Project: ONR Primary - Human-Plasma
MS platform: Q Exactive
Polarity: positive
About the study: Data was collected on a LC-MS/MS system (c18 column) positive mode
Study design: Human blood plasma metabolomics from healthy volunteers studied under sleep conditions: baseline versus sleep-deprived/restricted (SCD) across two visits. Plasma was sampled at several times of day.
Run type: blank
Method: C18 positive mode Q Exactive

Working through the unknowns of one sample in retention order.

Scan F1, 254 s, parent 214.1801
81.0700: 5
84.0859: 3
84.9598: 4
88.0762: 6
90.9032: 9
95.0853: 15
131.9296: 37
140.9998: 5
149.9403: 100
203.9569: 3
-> Ion formula probably C12H24NO2+. The call may need more than this one scan. Some main peaks are unassigned, so the spectrum may be mixed.

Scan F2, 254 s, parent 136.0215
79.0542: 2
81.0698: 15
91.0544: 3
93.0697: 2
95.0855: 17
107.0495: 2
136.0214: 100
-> Formula: undetermined. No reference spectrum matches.

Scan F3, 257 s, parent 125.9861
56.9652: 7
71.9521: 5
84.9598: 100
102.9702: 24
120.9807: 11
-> Reads as calcium adduct ion (CaC3H4NO2+).

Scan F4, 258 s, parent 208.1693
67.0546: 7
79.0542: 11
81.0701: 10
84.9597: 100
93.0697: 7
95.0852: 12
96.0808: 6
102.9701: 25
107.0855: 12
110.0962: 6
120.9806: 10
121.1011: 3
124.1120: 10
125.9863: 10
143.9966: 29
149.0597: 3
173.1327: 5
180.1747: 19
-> Ion formula probably C13H22NO+. Some main peaks are unassigned, so the spectrum may be mixed.

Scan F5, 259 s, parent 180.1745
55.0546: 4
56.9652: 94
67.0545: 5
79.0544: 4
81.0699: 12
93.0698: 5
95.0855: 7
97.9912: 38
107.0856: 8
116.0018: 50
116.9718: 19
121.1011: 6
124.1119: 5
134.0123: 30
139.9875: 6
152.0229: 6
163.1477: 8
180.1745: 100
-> The ion is C12H22N+. Possibly formed in the source. Some main peaks are unassigned, so the spectrum may be mixed.

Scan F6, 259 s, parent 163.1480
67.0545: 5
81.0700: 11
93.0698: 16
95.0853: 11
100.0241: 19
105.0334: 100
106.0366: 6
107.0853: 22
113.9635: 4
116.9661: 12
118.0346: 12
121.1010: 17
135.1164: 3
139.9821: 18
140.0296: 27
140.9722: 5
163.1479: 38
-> The ion is C12H19+. This scan alone may not settle the call. Some main peaks are unassigned, so the spectrum may be mixed.

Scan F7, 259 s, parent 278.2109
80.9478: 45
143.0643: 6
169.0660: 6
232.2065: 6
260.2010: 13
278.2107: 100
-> Ion formula probably C17H28NO2+. This scan alone may not settle the call.

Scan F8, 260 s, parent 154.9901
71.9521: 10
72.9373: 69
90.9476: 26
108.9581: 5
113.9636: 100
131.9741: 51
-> Likely inorganic or metal-containing ion.

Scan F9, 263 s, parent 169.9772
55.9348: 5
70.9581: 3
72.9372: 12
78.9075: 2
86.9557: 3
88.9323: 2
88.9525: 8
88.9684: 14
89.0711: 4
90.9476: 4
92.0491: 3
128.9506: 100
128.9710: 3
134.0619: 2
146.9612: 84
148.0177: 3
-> Likely inorganic or metal-containing ion.

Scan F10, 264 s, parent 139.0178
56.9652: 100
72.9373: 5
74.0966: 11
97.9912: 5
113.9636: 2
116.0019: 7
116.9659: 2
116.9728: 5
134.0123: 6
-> Likely inorganic or metal-containing ion.

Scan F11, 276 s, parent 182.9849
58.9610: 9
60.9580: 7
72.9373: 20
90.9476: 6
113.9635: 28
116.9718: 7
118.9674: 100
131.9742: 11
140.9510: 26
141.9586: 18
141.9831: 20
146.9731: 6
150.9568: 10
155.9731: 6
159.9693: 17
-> Likely inorganic or metal-containing ion.

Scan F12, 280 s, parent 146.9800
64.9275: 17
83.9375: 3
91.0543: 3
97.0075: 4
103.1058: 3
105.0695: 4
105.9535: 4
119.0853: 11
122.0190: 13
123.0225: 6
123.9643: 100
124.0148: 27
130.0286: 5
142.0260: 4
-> Likely inorganic or metal-containing ion. This scan alone may not settle the call.

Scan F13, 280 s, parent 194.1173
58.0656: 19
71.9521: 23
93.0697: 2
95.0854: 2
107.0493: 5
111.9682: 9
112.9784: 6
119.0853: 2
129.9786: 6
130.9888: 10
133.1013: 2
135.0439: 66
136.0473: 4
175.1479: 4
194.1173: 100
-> C11H16NO2+; most likely C11H16NO2 as [M]+. No structure assigned.
Ranked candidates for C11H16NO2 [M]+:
(4-carboxyphenyl)methyl-trimethylazanium, C[N+](C)(C)Cc1ccc(C(=O)O)cc1 48%
(3-carboxyphenyl)methyl-trimethylazanium, C[N+](C)(C)Cc1cccc(C(=O)O)c1 3%
something else 49%
Peak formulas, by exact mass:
m/z 58.0656 C3H8N+
m/z 107.0493 C7H7O+ (C4H9NO lost)
m/z 135.0439 C8H7O2+ (C3H9N lost)
m/z 194.1173 precursor

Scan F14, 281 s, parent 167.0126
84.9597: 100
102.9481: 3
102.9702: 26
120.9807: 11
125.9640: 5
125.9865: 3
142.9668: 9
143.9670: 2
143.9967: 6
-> Likely inorganic or metal-containing ion.

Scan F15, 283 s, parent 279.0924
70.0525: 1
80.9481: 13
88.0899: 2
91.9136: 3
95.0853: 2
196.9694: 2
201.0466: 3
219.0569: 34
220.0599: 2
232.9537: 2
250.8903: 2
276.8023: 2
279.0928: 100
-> Ion formula probably C18H16OP+.

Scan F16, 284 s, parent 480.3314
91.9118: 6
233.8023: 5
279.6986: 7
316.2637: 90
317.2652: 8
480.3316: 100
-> Ion formula probably C27H46NO6+. This scan alone may not settle the call.
Peak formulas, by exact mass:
m/z 316.2637 C21H34NO+
m/z 480.3316 precursor

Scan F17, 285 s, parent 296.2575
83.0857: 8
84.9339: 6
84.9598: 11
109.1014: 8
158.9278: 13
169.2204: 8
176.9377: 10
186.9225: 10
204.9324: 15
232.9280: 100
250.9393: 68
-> Likely inorganic or metal-containing ion.

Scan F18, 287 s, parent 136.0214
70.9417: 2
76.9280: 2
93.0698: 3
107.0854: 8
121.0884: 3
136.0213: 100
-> Ion formula probably C7H6NS+.

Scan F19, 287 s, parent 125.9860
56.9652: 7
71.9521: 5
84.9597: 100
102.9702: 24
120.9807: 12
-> Reads as calcium adduct ion (CaC3H4NO2+).

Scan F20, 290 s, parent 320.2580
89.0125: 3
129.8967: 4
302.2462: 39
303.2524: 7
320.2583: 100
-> The ion is C20H34NO2+.

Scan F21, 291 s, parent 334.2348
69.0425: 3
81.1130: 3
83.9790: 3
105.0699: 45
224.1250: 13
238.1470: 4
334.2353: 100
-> Ion formula probably C18H33NNaO3+.
Ranked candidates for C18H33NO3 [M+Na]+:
COC(=O)C(C)CN(C(=O)CC(C)C)C1CCCCCCC1 12%
CON(C)C(=O)CC1C(C)(O)CCC2C(C)(C)CCCC21C 3%
something else 85%
Peak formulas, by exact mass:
m/z 105.0699 C8H9+
m/z 224.1250 C10H19NNaO3+
m/z 334.2353 precursor

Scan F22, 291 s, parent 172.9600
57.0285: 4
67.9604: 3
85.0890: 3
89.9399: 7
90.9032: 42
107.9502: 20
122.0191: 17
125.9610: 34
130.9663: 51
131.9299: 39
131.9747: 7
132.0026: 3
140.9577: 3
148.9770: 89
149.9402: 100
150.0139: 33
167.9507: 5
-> Likely inorganic or metal-containing ion.

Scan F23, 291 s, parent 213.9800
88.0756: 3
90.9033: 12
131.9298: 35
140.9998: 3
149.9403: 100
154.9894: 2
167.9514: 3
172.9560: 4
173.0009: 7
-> Likely inorganic or metal-containing ion.

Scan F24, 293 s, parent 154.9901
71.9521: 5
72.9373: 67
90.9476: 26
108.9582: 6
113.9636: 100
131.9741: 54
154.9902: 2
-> Likely inorganic or metal-containing ion.

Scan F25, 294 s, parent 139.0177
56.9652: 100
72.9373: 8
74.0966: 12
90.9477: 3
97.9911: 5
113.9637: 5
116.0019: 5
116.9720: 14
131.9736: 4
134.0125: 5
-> Likely inorganic or metal-containing ion.
